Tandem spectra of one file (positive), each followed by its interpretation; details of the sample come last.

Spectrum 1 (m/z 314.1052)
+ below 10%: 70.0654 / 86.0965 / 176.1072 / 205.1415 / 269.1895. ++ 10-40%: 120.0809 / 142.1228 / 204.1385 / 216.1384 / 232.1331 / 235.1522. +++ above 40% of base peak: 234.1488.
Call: Precursor loses SO3 to 234.1488. Fragments with one fitting formula: 120.0809 C8H10N+, 86.0965 C5H12N+, 70.0654 C4H8N+. Candidate ion formulas, none certain: C14H20NO5S+, score 0.38. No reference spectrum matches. Retention time: 2.6 min.

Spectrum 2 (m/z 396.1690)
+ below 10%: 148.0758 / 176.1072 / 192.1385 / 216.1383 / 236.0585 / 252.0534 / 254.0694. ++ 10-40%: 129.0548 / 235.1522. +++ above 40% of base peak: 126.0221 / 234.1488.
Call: Candidate ion formulas, none certain: C16H30NO8S+, score 0.46. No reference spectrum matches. Retention time: 2.8 min.

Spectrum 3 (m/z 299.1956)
+ below 10%: 72.0811 [C4H10N+] / 81.0701 [C6H9+] / 93.0699 [C7H9+] / 95.0857 [C7H11+] / 97.0651 [C6H9O+] / 105.0700 [C8H9+ (loss of C7H18N2O4)] / 107.0858 [C8H11+ (loss of C7H16N2O4)] / 109.1014 [C8H13+ (loss of C7H14N2O4)] / 121.1012 [C9H13+ (loss of C6H14N2O4)] / 126.0238 / 131.0857 [C10H11+ (loss of C5H16N2O4)] / 133.1017 [C10H13+ (loss of C5H14N2O4)] / 147.1171 [C11H15+ (loss of C4H12N2O4)] / 157.1011 [C12H13+ (loss of C3H14N2O4)] / 173.1300 / 183.1174 [C14H15+ (loss of CH12N2O4)] / 209.1355 / 211.1511 / 219.1416 / 237.1675 / 253.1615 / 253.1960 / 255.1742 / 281.1891 / 283.1735. ++ 10-40%: 70.0655 [C4H8N+] / 84.0809 [C5H10N+] / 86.0966 [C5H12N+] / 119.0871 / 130.0866 [C6H12NO2+ (loss of C9H15NO2)] / 145.1014 [C11H13+ (loss of C4H14N2O4)] / 159.1169 [C12H15+ (loss of C3H12N2O4)] / 202.1268 / 235.1503. +++ above 40% of base peak: 138.0916 [C8H12NO+ (loss of C7H15NO3)] / 201.1238 [C9H17N2O3+ (loss of C6H10O)].
Call: Best ion formula, uncertain: C15H27N2O4+. Retention time: 2.8 min.

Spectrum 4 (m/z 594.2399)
+ below 10%: 85.0648 [C5H9O+] / 95.0854 [C7H11+] / 121.1013 [C9H13+] / 145.1013 [C11H13+] / 157.1011 [C12H13+] / 159.1167 [C12H15+] / 169.1012 [C13H13+] / 183.1169 [C14H15+] / 185.1327 [C14H17+] / 197.1327 [C15H17+] / 211.1482 [C16H19+] / 213.1637 [C16H21+] / 223.1480 [C17H19+] / 225.1636 [C17H21+] / 229.1585 [C16H21O+] / 318.2291 / 319.2410 [C24H31+] / 354.2505 / 480.2685. ++ 10-40%: 199.1483 [C15H19+] / 209.1325 [C16H17+] / 227.1429 [C16H19O+] / 235.1478 [C18H19+] / 253.1582 [C18H21O+] / 317.2257 [C24H29+] / 336.2396 / 337.2513 [C24H33O+] / 353.2471 [C24H33O2+] / 461.2548 / 462.2667 / 479.2655. +++ above 40% of base peak: 126.0220 [C2H8NO3S+] / 208.0639 [C7H14NO4S+] / 335.2362 [C24H31O+] / 460.2516 [C22H38NO9+ (loss of C4H6OS2)] / 478.2623 [C22H40NO10+ (loss of C4H4S2)].
Call: C26H44NO10S2+; most likely C26H43NO10S2 as [M+H]+. No structure assigned. Class: Steroids and steroid derivatives. Retention time: 3.0 min.

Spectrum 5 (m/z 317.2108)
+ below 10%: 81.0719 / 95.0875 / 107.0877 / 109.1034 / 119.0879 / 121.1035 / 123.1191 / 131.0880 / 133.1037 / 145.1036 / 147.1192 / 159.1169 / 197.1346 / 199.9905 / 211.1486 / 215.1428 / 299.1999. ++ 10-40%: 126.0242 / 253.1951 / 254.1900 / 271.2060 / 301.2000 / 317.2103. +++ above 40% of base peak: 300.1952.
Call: Composition C20H29O3+; not identified further. A better scan would help confirm this. Much of the strong signal is not assigned to this ion. Retention time: 3.0 min.

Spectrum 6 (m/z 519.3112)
+ below 10%: 81.0708 [C6H9+] / 84.0453 [C4H6NO+] / 95.0855 [C7H11+] / 107.0866 [C8H11+] / 109.1023 [C8H13+] / 110.0725 / 119.0871 / 121.1028 / 133.1030 / 136.0776 / 147.1186 / 159.1189 / 167.0581 / 180.1046 [C7H18NO2S+] / 199.1511 [C12H23S+] / 299.0664 / 305.2244 / 324.2452 / 468.2632 / 484.2751 [C25H42NO6S+ (loss of H2O + NH3)]. ++ 10-40%: 70.0653 [C4H8N+] / 72.0810 [C4H10N+] / 116.0721 / 120.0809 [C8H10N+] / 148.0060 [C4H6NO3S+] / 161.1324 [C12H17+] / 199.1839 / 227.1758 [C12H23N2O2+] / 281.2302 [C18H33S+] / 323.2357 / 341.2479 [C23H33O2+ (loss of C2H14N2O5S)] / 448.2523 [C25H38NO4S+ (loss of H9NO3)] / 467.2655. +++ above 40% of base peak: 86.0964 [C5H12N+] / 126.0220 [C2H8NO3S+] / 466.2624 [C25H40NO5S+ (loss of 2 H2O + NH3)].
Call: Best ion formula, uncertain: C25H47N2O7S+. Retention time: 2.9 min.
Chance of each structure for C25H43NO7S [M+NH4]+: CC(CC(=O)NCCS(=O)(=O)O)C1CCC2C3C(O)C(O)C4CC(O)CCC4(C)C3CCC12C (in silico), p=11% | none of these, p=89%

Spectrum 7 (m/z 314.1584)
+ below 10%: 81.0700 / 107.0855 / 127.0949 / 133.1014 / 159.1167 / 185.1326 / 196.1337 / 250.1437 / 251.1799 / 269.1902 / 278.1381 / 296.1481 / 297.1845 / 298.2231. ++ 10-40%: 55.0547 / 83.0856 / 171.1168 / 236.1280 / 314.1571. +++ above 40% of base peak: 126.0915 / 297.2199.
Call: Fragments with one fitting formula: 171.1168 C13H15+, 133.1014 C10H13+, 107.0855 C8H11+, 83.0856 C6H11+, 55.0547 C4H7+. No formula scored well. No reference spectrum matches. Retention time: 2.9 min.

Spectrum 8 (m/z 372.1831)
+ below 10%: 83.0492 [C5H7O+] / 93.0699 [C7H9+] / 107.0856 [C8H11+] / 116.0707 [C5H10NO2+] / 119.0856 [C9H11+] / 121.1013 [C9H13+] / 131.0857 [C10H11+] / 132.1019 [C6H14NO2+] / 147.1171 [C11H15+] / 148.0757 [C9H10NO+] / 159.1167 [C12H15+] / 164.1153 / 205.1588 [C14H21O+ (loss of C4H9NO4S)] / 211.1483 [C16H19+ (loss of C2H11NO5S)]. ++ 10-40%: 70.0654 [C4H8N+] / 72.0810 [C4H10N+] / 120.0810 [C8H10N+] / 121.0649 [C8H9O+] / 126.0221 [C2H8NO3S+] / 135.0806 [C9H11O+] / 135.1170 [C10H15+] / 145.1014 [C11H13+] / 167.0900 / 187.1483 [C14H19+ (loss of C4H11NO5S)] / 191.1068 [C12H15O2+ (loss of C6H15NO3S)] / 193.1227 [C12H17O2+ (loss of C6H13NO3S)] / 201.1639 [C15H21+ (loss of C3H9NO5S)] / 219.1742 [C15H23O+ (loss of C3H7NO4S)] / 229.1585 [C16H21O+ (loss of C2H9NO4S)] / 248.1722 / 354.1736 [C18H28NO4S+ (loss of H2O)]. +++ above 40% of base peak: 86.0965 [C5H12N+] / 163.1117 [C11H15O+] / 166.0863 [C9H12NO2+] / 247.1690 [C16H23O2+ (loss of C2H7NO3S)] / 372.1837 [precursor].
Call: C18H30NO5S+; most likely C18H29NO5S as [M+H]+. No structure assigned. Retention time: 2.6 min.

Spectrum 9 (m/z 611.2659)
+ below 10%: 157.1010 [C12H13+] / 159.1167 [C12H15+] / 183.1172 [C14H15+] / 197.1326 [C15H17+] / 199.1483 [C15H19+] / 211.1485 [C16H19+] / 223.1479 / 225.1636 [C17H21+] / 229.1595 [C16H21O+] / 318.2297 / 337.2492 [C19H33N2O3+] / 354.2504 / 378.1729 / 462.2647 / 480.2694 / 497.2769 / 531.3109 [C26H47N2O7S+ (loss of SO3)]. ++ 10-40%: 208.0639 [C7H14NO4S+] / 209.1326 / 227.1430 [C16H19O+] / 235.1479 / 253.1583 / 317.2257 / 336.2397 / 353.2472 / 461.2552 / 479.2656 / 496.2729 [C23H46NO6S2+ (loss of C3HNO4)] / 514.2835 [C26H44NO7S+ (loss of H3NO3S)] / 515.2872. +++ above 40% of base peak: 126.0221 [C2H8NO3S+] / 335.2363 / 460.2519 [C22H38NO9+ (loss of C4H9NOS2)] / 478.2625.
Call: C26H47N2O10S2+; most likely C26H43NO10S2 as [M+NH4]+. No structure assigned. Class: Steroids and steroid derivatives. Retention time: 3.0 min.

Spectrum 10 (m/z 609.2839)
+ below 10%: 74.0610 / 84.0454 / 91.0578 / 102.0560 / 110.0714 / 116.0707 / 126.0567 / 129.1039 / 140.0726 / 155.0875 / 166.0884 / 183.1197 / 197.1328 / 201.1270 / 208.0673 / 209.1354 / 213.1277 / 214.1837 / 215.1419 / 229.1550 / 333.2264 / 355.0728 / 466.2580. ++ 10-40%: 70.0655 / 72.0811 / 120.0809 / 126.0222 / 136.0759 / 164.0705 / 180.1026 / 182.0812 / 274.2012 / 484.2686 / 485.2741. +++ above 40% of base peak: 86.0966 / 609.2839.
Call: Fragments with one fitting formula: 120.0809 C8H10N+, 116.0707 C5H10NO2+, 102.0560 C4H8NO2+, 86.0966 C5H12N+, 84.0454 C4H6NO+, 74.0610 C3H8NO+, 72.0811 C4H10N+, 70.0655 C4H8N+. No formula scored well. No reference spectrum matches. Retention time: 2.8 min.

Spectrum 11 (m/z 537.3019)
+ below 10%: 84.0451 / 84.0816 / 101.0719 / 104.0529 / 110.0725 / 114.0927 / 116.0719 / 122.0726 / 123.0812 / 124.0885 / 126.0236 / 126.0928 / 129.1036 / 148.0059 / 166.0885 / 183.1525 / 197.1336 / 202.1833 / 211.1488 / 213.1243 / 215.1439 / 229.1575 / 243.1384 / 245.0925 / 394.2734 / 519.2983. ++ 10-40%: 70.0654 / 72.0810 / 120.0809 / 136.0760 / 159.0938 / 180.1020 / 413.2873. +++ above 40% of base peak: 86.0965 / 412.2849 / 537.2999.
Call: Fragments with one fitting formula: 123.0812 C8H11O+, 120.0809 C8H10N+, 101.0719 C4H9N2O+, 86.0965 C5H12N+, 84.0816 C5H10N+, 84.0451 C4H6NO+, 72.0810 C4H10N+, 70.0654 C4H8N+. No formula scored well. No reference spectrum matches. Retention time: 2.9 min.

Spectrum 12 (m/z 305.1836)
+ below 10%: 81.0700 [C6H9+] / 83.0856 [C6H11+] / 95.0855 [C7H11+] / 124.0757 [C7H10NO+ (loss of C10H15NO2)] / 126.0915 [C7H12NO+ (loss of C10H13NO2)] / 136.0760 [C8H10NO+ (loss of C9H15NO2)] / 138.0916 [C8H12NO+ (loss of C9H13NO2)] / 164.0705 [C9H10NO2+ (loss of C8H15NO)] / 166.0863 [C9H12NO2+ (loss of C8H13NO)] / 245.1319 / 253.1947 / 271.2048. ++ 10-40%: 181.1054 / 287.1380. +++ above 40% of base peak: 180.1020 [C10H14NO2+ (loss of C7H11NO)].
Call: Best ion formula, uncertain: C17H25N2O3+. A better scan would help confirm this. Retention time: 2.9 min.

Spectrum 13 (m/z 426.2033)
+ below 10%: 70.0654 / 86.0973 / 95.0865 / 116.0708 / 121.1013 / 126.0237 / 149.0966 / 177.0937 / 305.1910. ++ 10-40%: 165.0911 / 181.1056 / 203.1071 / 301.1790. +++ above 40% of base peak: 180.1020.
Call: Fragments with one fitting formula: 95.0865 C7H11+, 86.0973 C5H12N+, 70.0654 C4H8N+. Candidate ion formulas, none certain: C23H28N3O5+, score 0.24. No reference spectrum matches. Retention time: 3.0 min.

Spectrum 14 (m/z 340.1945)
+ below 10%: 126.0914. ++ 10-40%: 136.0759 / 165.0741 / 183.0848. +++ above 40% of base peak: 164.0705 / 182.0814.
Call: Candidate ion formulas, none certain: C18H30NO3S+, score 0.70. The first would be C18H29NO3S as [M+H]+. If C18H30NO3S+: peaks explained: 182.0814 C9H12NO3+, 164.0705 C9H10NO2+, 136.0759 C8H10NO+, 126.0914 C7H12NO+. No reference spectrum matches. Retention time: 2.9 min.

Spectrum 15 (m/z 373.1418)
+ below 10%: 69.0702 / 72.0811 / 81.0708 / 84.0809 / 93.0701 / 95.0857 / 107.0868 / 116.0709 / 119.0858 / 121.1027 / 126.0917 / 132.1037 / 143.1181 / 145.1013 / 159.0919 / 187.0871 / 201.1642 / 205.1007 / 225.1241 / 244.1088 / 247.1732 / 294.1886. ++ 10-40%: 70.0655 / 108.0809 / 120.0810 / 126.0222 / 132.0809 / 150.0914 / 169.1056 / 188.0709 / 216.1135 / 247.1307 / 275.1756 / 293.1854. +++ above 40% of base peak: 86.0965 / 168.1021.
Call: Precursor loses SO3 to 293.1854. Fragments with one fitting formula: 145.1013 C11H13+, 132.0809 C9H10N+, 120.0810 C8H10N+, 116.0709 C5H10NO2+, 108.0809 C7H10N+, 95.0857 C7H11+, 86.0965 C5H12N+, 81.0708 C6H9+, 72.0811 C4H10N+, 70.0655 C4H8N+. Candidate ion formulas, none certain: C16H25N2O6S+, score 0.10. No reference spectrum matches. Retention time: 2.8 min.

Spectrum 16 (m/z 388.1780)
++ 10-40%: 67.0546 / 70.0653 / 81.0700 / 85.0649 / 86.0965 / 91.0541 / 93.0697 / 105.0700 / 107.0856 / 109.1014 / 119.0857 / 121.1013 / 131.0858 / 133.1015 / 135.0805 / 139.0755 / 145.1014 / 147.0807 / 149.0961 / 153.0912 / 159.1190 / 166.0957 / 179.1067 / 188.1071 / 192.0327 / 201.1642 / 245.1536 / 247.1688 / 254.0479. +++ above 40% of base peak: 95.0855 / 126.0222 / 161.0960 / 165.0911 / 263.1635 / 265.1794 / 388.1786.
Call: Fragments with one fitting formula: 145.1014 C11H13+, 133.1015 C10H13+, 131.0858 C10H11+, 121.1013 C9H13+, 119.0857 C9H11+, 109.1014 C8H13+, 107.0856 C8H11+, 105.0700 C8H9+, 95.0855 C7H11+, 93.0697 C7H9+, 91.0541 C7H7+, 86.0965 C5H12N+, 81.0700 C6H9+, 70.0653 C4H8N+, 67.0546 C5H7+. Candidate ion formulas, none certain: C18H30NO6S+, score 0.44. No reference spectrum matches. Retention time: 3.0 min.

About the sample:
Organism: Mus musculus
Acquired on: Q-Exactive
Study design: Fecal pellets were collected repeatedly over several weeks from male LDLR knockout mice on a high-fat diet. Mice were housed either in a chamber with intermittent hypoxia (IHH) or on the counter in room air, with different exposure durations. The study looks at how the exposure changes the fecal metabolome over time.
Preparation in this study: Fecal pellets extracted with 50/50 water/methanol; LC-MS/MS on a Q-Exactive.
Extract: 50/50 water/methanol
Medium: high-fat diet
Setting: In chamber
Time: collection 2
Genotype: LDLR knockout
Treatment: intermittent hypoxia (IHH)
Dose: 4 weeks
Latitude and longitude as deposited: 32.84 N, 117.26 W
Cage: 9
Material: feces
Study: Mouse Fecal Metabolites
